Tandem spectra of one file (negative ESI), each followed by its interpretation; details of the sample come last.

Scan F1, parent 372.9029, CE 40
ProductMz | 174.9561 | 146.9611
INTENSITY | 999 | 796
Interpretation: Reads as inorganic or metal-containing ion.

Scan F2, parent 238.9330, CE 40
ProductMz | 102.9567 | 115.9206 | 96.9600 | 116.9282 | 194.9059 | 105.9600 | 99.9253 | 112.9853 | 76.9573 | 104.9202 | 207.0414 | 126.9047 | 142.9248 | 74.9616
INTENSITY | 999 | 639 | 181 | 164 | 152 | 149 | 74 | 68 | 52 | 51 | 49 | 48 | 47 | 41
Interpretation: Reads as inorganic or metal-containing ion.

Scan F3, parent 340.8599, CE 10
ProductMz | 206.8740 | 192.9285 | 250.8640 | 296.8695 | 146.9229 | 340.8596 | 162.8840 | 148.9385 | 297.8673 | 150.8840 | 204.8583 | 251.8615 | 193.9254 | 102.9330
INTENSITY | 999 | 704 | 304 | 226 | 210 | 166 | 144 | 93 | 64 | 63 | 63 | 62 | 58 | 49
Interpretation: Reads as inorganic or metal-containing ion.

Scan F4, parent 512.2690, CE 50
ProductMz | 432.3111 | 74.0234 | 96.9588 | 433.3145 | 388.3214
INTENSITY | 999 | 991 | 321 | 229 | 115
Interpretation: The ion is C26H42NO7S-. A better scan would help confirm this.

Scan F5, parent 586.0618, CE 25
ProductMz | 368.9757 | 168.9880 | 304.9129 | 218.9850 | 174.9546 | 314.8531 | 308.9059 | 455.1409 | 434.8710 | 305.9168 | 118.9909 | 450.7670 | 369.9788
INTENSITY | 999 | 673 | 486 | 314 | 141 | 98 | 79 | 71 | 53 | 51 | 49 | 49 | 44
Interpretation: Reads as inorganic or metal-containing ion.

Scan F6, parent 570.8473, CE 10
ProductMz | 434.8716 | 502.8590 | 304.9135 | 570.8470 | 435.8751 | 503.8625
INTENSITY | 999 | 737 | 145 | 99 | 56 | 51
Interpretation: Reads as inorganic or metal-containing ion.

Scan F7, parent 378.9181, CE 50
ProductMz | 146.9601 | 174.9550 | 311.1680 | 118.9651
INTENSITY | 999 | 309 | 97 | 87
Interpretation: Reads as inorganic or metal-containing ion.

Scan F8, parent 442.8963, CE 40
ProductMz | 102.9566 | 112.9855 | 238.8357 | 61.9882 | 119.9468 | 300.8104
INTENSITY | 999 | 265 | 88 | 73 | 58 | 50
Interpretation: Reads as inorganic or metal-containing ion.

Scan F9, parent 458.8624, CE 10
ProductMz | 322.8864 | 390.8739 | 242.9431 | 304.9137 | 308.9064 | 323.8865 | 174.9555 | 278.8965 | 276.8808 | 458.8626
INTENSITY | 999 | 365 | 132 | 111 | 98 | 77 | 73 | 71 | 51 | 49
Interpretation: Reads as inorganic or metal-containing ion.

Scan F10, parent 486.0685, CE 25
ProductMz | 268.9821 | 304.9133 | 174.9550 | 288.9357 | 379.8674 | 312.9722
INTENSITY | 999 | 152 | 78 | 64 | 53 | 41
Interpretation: Reads as inorganic or metal-containing ion.

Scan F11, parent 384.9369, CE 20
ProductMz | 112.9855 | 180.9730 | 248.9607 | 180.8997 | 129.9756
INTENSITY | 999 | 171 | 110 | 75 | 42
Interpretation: Probably not a sample metabolite as such: salt cluster ion, C6O6F9Na2-.

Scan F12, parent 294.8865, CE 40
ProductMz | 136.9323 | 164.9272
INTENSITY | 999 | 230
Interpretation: Reads as inorganic or metal-containing ion.

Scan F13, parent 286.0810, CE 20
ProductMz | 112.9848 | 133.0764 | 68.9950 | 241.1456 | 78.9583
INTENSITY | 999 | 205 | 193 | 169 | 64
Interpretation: Candidate ion formulas, none certain: C12H11F3N3O2- 0.11. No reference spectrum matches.

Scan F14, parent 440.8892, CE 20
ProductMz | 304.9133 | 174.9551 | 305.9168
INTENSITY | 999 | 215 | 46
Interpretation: Reads as inorganic or metal-containing ion. A better scan would help confirm this.

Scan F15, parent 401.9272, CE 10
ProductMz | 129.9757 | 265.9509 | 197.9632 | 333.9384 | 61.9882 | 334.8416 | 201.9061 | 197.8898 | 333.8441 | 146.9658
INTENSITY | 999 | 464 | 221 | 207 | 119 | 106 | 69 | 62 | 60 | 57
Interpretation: Probably not a sample metabolite as such: salt cluster ion, C5H5NO13Na5-. A better scan would help confirm this.

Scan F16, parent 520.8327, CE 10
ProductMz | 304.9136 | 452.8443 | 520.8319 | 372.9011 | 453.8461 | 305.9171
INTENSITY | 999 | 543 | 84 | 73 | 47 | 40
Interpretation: Reads as inorganic or metal-containing ion.

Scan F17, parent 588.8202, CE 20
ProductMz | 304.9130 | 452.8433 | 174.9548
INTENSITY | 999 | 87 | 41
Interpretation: Reads as inorganic or metal-containing ion.

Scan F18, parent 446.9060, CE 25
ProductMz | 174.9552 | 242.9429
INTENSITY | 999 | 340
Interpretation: Reads as inorganic or metal-containing ion.

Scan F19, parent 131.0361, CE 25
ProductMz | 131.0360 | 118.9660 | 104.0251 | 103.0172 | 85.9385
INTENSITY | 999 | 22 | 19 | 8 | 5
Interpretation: Ion formula probably C6H3N4-.

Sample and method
Species named by the depositors: Homo sapiens
Study: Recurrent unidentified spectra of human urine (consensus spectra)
